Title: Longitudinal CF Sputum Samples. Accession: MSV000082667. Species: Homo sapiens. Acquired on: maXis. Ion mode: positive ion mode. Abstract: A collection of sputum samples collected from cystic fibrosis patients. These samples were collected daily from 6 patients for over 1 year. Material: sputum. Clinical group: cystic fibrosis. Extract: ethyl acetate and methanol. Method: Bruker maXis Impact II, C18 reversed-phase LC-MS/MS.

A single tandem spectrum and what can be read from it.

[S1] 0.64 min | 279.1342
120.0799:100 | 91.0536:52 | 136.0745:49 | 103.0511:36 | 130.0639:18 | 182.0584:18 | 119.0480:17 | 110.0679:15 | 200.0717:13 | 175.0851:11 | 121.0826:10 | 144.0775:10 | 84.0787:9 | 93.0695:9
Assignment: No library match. No formula scored well. Small ions: 130.0639 C9H8N+, 120.0799 C8H10N+, 93.0695 C7H9+, 91.0536 C7H7+.
